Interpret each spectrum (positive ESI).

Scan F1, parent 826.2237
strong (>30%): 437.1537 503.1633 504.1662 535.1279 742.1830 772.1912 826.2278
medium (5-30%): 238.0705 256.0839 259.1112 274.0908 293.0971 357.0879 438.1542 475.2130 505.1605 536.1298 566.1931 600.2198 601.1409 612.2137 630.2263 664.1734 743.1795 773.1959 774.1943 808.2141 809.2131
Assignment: Losses from the precursor: H2O to 808.2141, 3 H2O to 772.1912, C6H10O5 to 664.1734. No confident formula. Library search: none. Eluted at 0.8 min.

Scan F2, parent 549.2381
strong (>30%): 549.2391 [C34H33N2O5+ (precursor)]
weak (<5%): 433.1590 [C33H21O+] 434.1660 449.1912
Assignment: Likely formula C34H32N2O5 ([M+H]+, ion C34H33N2O5+). Confidence 0.78. Eluted at 5.9 min.
Chance of each structure for C34H32N2O5 [M+H]+: CCN(CCC(C)C(=O)O)c1ccc2c(c1)Oc1cc(C)c(Nc3ccccc3)cc1C21OC(=O)c2ccccc21 (in silico) (19%); something else (81%)

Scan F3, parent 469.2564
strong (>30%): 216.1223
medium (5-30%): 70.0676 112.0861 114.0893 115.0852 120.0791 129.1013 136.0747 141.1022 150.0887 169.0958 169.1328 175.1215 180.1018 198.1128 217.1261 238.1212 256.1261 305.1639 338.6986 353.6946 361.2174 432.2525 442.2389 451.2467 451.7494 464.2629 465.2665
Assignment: Losses from the precursor: H2O to 451.2467. No confident formula. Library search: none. Eluted at 3.1 min.

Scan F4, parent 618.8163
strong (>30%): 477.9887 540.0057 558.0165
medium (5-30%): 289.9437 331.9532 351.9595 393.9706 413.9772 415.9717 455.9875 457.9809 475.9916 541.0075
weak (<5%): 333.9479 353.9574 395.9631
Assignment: Reads as inorganic or metal-containing ion. Confidence 0.80. Eluted at 3.4 min.

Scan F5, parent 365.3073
strong (>30%): 127.0396 [C6H7O3+]
medium (5-30%): 284.2943 365.3066 [C23H41O3+ (precursor)]
weak (<5%): 141.0548 [C7H9O3+] 285.2983
Assignment: Likely formula C23H40O3 ([M+H]+, ion C23H41O3+). Confidence 0.73. Eluted at 9.7 min.
Chance of each structure for C23H40O3 [M+H]+: 4-hydroxy-6-(11-methylheptadecyl)-pyran-2-one, CCCCCCC(C)CCCCCCCCCCc1cc(O)cc(=O)o1 (25%); 4-hydroxy-5-methyl-6-heptadecylpyran-2-one, CCCCCCCCCCCCCCCCCc1oc(=O)cc(O)c1C (7%); something else (68%)

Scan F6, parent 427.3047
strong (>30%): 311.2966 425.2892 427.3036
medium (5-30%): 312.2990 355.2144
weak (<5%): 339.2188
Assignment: Candidate ion formulas, none certain: C24H43O6+ (score 0.39, explains 88%). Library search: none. Eluted at 7.6 min.

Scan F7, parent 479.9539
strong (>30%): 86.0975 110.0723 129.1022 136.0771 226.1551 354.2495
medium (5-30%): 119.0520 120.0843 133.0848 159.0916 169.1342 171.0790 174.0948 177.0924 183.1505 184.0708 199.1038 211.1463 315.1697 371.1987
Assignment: By mass alone: 169.1342 C9H17N2O+, 159.0916 C10H11N2+, 86.0975 C5H12N+. Possible markers: 159.0916 (tryptophan immonium). No confident formula. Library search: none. Eluted at 3.1 min.

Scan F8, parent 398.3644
strong (>30%): 352.3581 [C23H46NO+ loss of CH2O2]
medium (5-30%): 296.2956 [C19H38NO+] 310.3145 353.3563 355.2126
weak (<5%): 115.9601 339.2260 398.3684 [C24H48NO3+ (precursor)]
Assignment: Likely formula C24H47NO3 ([M+H]+, ion C24H48NO3+). A better scan would help confirm this. Confidence 0.75. Eluted at 7.6 min.

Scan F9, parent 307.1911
strong (>30%): 151.0754 [C9H11O2+]
medium (5-30%): 123.0805 [C8H11O+] 152.0790 191.1070 [C12H15O2+]
Assignment: Tentatively 5'-Carboxy-gamma-chromanol, Cc1c(O)cc2c(c1C)OC(C)(CCCC(C)C(=O)O)CC2 or a related isomer (C18H26O4, [M+H]+). Confidence 0.51. Eluted at 4.6 min.
Chance of each structure for C18H26O4 [M+H]+: 5'-Carboxy-gamma-chromanol, Cc1c(O)cc2c(c1C)OC(C)(CCCC(C)C(=O)O)CC2 (45%); Cc1cc(O)c(C)c2c1OC(C)(CCCC(C)C(=O)O)CC2 (in silico) (3%); something else (52%)

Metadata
Species: Mus musculus
Instrument: impact
Preparation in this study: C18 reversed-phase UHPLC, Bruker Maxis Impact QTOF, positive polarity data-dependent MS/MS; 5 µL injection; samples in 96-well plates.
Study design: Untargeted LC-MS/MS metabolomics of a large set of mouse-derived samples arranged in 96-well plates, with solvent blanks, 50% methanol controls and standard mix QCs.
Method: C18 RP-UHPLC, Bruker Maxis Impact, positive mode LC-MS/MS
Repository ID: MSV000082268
